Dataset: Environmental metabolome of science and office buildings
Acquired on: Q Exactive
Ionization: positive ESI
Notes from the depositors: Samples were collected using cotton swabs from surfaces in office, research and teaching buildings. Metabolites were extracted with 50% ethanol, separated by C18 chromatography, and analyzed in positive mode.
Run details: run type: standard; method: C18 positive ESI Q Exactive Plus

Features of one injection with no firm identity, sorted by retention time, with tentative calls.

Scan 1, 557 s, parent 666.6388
666.640	19	precursor
312.298	12
311.294	100	C20H39O2+
283.264	4	C18H35O2+
Assignment: Ion formula probably C42H84NO4+.
Candidates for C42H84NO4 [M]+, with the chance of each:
- dimethylbis[2-(octadecanoyloxy)ethyl]azanium, CCCCCCCCCCCCCCCCCC(=O)OCC[N+](C)(C)CCOC(=O)CCCCCCCCCCCCCCCCC: 30%
- none of these: 70%

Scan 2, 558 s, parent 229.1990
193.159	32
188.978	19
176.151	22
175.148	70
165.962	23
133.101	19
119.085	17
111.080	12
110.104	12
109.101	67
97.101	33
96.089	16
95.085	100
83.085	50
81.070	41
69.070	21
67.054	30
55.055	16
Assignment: The ion is C13H26NO2+. The selected precursor is its M+1 isotope peak.

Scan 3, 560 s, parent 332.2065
309.874	7
291.890	9
291.119	6
290.904	10
286.885	29
268.874	18
267.887	19
240.268	59
239.893	8
228.878	23
150.063	7
149.060	100	C9H9O2+
119.086	17	C9H11+
113.059	10	C6H9O2+
105.034	8	C7H5O+
91.054	82	C7H7+
58.065	35	C3H8N+
57.070	7	C4H9+
Assignment: Ion formula probably C16H30NO6+. This spectrum alone may not be enough to confirm it.

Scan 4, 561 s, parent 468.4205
468.420	100	precursor
135.117	20	C10H15+
133.086	11
121.101	7	C9H13+
109.101	27	C8H13+
107.086	17	C8H11+
97.101	5	C7H13+
95.085	27	C7H11+
93.070	14	C7H9+
90.977	5
89.059	28
84.081	6	C5H10N+
81.070	64	C6H9+
71.086	7	C5H11+
69.070	33	C5H9+
67.054	5	C5H7+
60.045	23	C2H6NO+
57.070	14	C4H9+
Assignment: Ion C32H54NO+, likely [M+H]+ of C32H53NO; structure open. This scan alone may not settle the call.

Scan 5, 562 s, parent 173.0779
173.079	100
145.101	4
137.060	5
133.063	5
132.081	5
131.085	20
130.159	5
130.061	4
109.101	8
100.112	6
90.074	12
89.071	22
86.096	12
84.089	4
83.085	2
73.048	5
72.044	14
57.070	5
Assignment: Fragments with one fitting formula: 57.070 C4H9+.

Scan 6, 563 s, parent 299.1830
299.183	100	precursor
283.175	4
258.278	2
257.267	8
257.149	1
253.177	5	C13H26NaO3+ (CH2O2 lost)
235.895	2
199.073	6
184.889	9
133.086	2	C6H13O3+
109.101	2	C8H13+
101.096	2	C6H13O+
95.086	3	C7H11+
89.060	6	C4H9O2+
87.044	5	C4H7O2+
83.085	3	C6H11+
81.070	2	C6H9+
57.070	6	C4H9+
Assignment: Ion C14H28NaO5+, likely [M+Na]+ of C14H28O5; structure open. Another ion of the same compound would help confirm this.

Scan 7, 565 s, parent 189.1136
189.113	100	precursor
173.082	5	C9H9N4+ (CH4 lost)
172.087	13	C10H10N3+ (NH3 lost)
165.941	4
149.082	23	C7H9N4+ (C3H4 lost)
149.070	3
149.023	30
148.087	57	C8H10N3+ (C2H3N lost)
147.931	7
147.066	4	C7H7N4+ (C3H6 lost)
147.054	2
144.982	6
121.966	10
108.056	6	C5H6N3+ (C5H7N lost)
107.060	16	C6H7N2+ (C4H6N2 lost)
106.904	11
90.017	3
88.022	3
Assignment: Ion formula probably C10H13N4+.

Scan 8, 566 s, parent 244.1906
227.184	5
226.180	100	C13H24NO2+ (H2O lost)
209.153	5	C13H21O2+ (H2O + NH3 lost)
198.185	8	C12H24NO+ (CH2O2 lost)
181.159	19	C12H21O+ (CH5NO2 lost)
180.175	21	C12H22N+ (CH2O2 + H2O lost)
173.132	4	C13H17+ (H9NO3 lost)
163.148	28	C12H19+ (CH7NO3 lost)
121.103	8
111.082	5
107.087	8
97.103	15
97.066	4
95.087	11
83.087	14
81.071	14
69.071	5
Assignment: [M+H]+ of C13H25NO3; a weak lead is N-Undecanoylglycine, CCCCCCCCCCC(=O)NCC(=O)O or something close to it. This scan alone may not settle the call.
Candidates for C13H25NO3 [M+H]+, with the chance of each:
- N-Undecanoylglycine, CCCCCCCCCCC(=O)NCC(=O)O: 46%
- none of these: 54%

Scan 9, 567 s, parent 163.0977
163.098	100	precursor
140.082	10
136.087	8	C7H10N3+ (HCN lost)
131.049	4
123.079	18	C6H9N3+•
123.055	2
122.071	37	C6H8N3+ (C2H3N lost)
121.101	3
121.064	2
107.085	3
106.037	2
105.033	37
95.085	2
95.060	4	C5H7N2+ (C3H4N2 lost)
82.053	15
81.070	2	C6H9+ (C2H2N4 lost)
81.045	14	C4H5N2+ (C4H6N2 lost)
54.034	9	C3H4N+
Assignment: The ion is C8H11N4+.

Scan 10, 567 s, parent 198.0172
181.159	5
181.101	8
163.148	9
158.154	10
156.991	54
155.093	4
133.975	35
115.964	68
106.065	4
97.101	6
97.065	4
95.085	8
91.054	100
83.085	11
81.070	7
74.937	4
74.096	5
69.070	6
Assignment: Not annotated.

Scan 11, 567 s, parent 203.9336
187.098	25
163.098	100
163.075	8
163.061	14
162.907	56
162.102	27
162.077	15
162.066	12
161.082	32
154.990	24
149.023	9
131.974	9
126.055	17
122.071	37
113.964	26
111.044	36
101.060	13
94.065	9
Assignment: No annotation.

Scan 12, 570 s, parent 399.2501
372.207	31
311.294	18
309.279	7
299.161	44	C12H28O6P+ (*OP(=O)(OCCOCCCC)OCCOCCCC)
199.073	100	C6H16O5P+
143.010	17	C2H8O5P+
142.123	7
125.000	5	C2H6O4P+
117.959	9
115.964	9
101.096	42	C6H13O+ (*CCOCCCC)
98.984	16	H4O4P+
83.085	40	C6H11+
73.028	6	C3H5O2+
59.049	7	C3H7O+
57.070	78	C4H9+ (*CCCC)
55.054	29	C4H7+
Assignment: Likely Tri(butoxyethyl)phosphate, CCCCOCCOP(=O)(OCCOCCCC)OCCOCCCC (C18H39O7P, [M+H]+).
Candidates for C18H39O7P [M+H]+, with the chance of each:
- Tri(butoxyethyl)phosphate, CCCCOCCOP(=O)(OCCOCCCC)OCCOCCCC: 78%
- none of these: 22%

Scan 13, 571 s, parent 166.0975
166.097	48	precursor
148.087	9	C8H10N3+ (H2O lost)
142.967	5
125.090	7
125.082	29
125.071	9	C6H9N2O+ (C2H3N lost)
124.087	100	C6H10N3+ (C2H2O lost)
107.060	4	C6H7N2+ (C2H5NO lost)
84.044	5	C4H6NO+ (C4H6N2 lost)
83.060	14	C4H7N2+ (C4H5NO lost)
59.061	5	C2H7N2+
Assignment: Ion C8H12N3O+, likely [M+H]+ of C8H11N3O; structure open.
Candidates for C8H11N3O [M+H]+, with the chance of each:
- N-(2,5-dimethylpyrimidin-4-yl)acetamide, CC(=O)Nc1nc(C)ncc1C (in silico): 9%
- CC(=O)Nc1cnc(C)nc1C (in silico): 4%
- CC(=O)Nc1nc(C)cnc1C (in silico): 4%
- none of these: 83%

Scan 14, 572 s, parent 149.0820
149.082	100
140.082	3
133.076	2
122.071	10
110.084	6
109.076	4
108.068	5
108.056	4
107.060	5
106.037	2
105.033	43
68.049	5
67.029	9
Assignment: Ion C7H9N4+, likely [M+H]+ of C7H8N4; structure open.

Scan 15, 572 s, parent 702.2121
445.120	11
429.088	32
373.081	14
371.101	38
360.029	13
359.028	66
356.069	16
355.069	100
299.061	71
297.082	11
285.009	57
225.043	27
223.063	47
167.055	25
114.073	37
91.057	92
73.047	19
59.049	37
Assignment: Likely siloxane background ion.
